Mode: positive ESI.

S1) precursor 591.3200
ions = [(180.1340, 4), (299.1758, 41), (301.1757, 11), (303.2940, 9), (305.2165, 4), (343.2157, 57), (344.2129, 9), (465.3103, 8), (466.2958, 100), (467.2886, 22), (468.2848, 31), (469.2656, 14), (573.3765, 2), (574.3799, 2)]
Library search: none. Formula candidates: C30H47N4O6S+ (88% of fragment height). RT 2.4 min.

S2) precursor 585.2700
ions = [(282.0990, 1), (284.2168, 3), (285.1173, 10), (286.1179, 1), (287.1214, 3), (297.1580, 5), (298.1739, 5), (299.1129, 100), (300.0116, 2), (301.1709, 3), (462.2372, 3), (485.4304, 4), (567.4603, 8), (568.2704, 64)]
Tentative composition C33H37N4O6+. RT 2.4 min.

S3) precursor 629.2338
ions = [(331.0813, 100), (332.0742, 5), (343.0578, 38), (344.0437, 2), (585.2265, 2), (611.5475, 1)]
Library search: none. Formula candidates: C34H38NaO10+ (89% of fragment height). RT 3.0 min.

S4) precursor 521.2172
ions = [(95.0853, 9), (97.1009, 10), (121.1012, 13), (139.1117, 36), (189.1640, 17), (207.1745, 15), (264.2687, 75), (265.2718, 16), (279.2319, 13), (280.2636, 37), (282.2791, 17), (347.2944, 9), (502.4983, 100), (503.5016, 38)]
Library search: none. No formula scored well. Fragments with one fitting formula: 139.1117 C9H15O+, 121.1012 C9H13+, 97.1009 C7H13+. RT 4.8 min.

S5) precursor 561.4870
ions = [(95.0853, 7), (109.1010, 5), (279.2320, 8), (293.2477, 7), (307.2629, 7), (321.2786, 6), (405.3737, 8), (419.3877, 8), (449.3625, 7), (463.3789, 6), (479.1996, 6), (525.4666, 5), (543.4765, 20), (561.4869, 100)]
Tentative composition C36H65O4+. The call may need more than this one scan. RT 9.6 min.

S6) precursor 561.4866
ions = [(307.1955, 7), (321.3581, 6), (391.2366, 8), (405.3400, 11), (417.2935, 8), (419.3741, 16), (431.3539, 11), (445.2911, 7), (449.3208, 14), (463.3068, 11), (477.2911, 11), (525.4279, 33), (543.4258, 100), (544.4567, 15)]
Ion formula C36H65O4+; adduct and structure open. A better scan would help confirm this. Some main peaks are unassigned, so the spectrum may be mixed. RT 12.7 min.

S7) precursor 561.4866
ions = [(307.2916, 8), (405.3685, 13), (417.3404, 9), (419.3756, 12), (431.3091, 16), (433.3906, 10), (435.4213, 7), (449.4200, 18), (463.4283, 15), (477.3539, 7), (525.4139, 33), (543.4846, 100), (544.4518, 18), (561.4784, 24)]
Tentative composition C36H65O4+. Some main peaks are unassigned, so the spectrum may be mixed. RT 13.1 min.

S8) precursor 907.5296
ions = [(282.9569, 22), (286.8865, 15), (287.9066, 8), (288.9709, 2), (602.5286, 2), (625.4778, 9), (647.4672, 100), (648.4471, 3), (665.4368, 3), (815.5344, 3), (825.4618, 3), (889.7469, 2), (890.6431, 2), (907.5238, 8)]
Ion formula C47H81NaO13P+; adduct and structure open. A better scan would help confirm this. RT 15.5 min.

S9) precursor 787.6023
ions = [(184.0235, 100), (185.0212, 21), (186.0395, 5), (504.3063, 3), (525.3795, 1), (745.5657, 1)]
Tentative composition C44H85NO8P+. What was isolated is the M+1 isotope of that ion. RT 21.3 min.

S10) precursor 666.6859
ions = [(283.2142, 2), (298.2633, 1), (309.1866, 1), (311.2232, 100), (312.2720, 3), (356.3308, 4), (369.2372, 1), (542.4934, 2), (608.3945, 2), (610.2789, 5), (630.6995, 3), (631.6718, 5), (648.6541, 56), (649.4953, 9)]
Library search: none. Formula candidates: C42H88N3O2+ (53% of fragment height). RT 25.2 min.

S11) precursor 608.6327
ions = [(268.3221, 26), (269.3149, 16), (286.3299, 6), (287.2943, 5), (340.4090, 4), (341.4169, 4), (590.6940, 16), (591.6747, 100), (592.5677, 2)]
Tentative composition C40H82NO2+. Some main peaks are unassigned, so the spectrum may be mixed. RT 25.3 min.

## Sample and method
Species: Homo sapiens
MS platform: LTQ Velos ETD
Method: LC-MS/MS lipidomics positive mode
Clinical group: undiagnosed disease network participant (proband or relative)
Material: blood plasma
Title: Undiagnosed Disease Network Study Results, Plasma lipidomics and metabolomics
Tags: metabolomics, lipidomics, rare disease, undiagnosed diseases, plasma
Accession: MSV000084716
